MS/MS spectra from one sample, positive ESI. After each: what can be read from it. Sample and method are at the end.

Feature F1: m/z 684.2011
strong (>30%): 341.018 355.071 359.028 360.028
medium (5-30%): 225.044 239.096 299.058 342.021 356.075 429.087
Likely siloxane background ion. Estimated probability 0.95. Retention 704 s.

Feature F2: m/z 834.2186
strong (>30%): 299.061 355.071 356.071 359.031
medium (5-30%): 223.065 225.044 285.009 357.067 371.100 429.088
Likely siloxane background ion. Estimated probability 0.95. Retention 682 s.

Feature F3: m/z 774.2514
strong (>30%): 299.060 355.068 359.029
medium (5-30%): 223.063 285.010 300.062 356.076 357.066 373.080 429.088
Likely siloxane background ion. Estimated probability 0.95. Retention 682 s.

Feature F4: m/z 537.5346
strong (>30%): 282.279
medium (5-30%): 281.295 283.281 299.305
Tentatively N-[2-(hexadecanoylamino)ethyl]hexadecanamide, CCCCCCCCCCCCCCCC(=O)NCCNC(=O)CCCCCCCCCCCCCCC or a related isomer (C34H68N2O2, [M+H]+). Class: Fatty Acyls. Estimated probability 0.59. Retention 681 s.
Peak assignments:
- 299.305 C18H39N2O+
- 282.279 C18H36NO+
- 281.295 C18H37N2+
Possible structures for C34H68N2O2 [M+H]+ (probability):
- N-[2-(hexadecanoylamino)ethyl]hexadecanamide, CCCCCCCCCCCCCCCC(=O)NCCNC(=O)CCCCCCCCCCCCCCC: 0.59
- something else: 0.41

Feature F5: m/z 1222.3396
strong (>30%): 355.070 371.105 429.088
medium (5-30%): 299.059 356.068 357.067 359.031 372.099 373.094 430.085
Likely siloxane background ion. Estimated probability 0.95. Retention 712 s.

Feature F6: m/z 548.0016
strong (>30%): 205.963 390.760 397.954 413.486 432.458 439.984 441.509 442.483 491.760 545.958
Likely inorganic or metal-containing ion. Estimated probability 0.65. Retention 748 s.

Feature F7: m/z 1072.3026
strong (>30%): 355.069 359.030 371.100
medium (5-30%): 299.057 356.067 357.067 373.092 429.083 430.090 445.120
Likely siloxane background ion. This scan alone may not settle the call. Estimated probability 0.93. Retention 703 s.

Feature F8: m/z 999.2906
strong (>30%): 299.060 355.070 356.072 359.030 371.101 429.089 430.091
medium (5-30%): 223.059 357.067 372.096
Likely siloxane background ion. Estimated probability 0.95. Retention 678 s.

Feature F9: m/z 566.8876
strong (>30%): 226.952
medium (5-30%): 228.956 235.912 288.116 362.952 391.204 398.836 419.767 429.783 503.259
Likely inorganic or metal-containing ion. Estimated probability 0.65. Retention 729 s.

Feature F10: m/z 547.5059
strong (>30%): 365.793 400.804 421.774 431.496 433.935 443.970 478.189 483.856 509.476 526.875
Likely inorganic or metal-containing ion. Estimated probability 0.65. Retention 751 s.

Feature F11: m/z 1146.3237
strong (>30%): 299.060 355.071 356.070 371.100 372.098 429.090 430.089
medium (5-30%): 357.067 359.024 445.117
Likely siloxane background ion. Estimated probability 0.95. Retention 676 s.

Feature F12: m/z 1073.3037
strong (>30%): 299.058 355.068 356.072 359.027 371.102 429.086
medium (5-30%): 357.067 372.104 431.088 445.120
Likely siloxane background ion. Estimated probability 0.95. Retention 673 s.

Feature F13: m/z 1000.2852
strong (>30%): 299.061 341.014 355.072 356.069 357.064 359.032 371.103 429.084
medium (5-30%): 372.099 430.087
Likely siloxane background ion. Estimated probability 0.95. Retention 677 s.

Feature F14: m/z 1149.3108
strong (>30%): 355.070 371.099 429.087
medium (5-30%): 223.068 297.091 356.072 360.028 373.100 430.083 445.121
Likely siloxane background ion. Estimated probability 0.95. Retention 671 s.

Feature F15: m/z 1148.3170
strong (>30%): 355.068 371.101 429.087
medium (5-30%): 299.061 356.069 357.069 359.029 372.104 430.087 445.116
Likely siloxane background ion. Estimated probability 0.95. Retention 674 s.

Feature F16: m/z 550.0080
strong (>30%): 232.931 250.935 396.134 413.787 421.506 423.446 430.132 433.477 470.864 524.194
Likely inorganic or metal-containing ion. Estimated probability 0.65. Retention 737 s.

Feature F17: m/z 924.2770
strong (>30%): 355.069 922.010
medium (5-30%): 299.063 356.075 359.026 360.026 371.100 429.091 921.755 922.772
Likely siloxane background ion. Estimated probability 0.95. Retention 701 s.

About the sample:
Mass spectrometer: maXis
Method: C18 reversed phase, ESI, maXis Q-TOF
Run type: blank
Title: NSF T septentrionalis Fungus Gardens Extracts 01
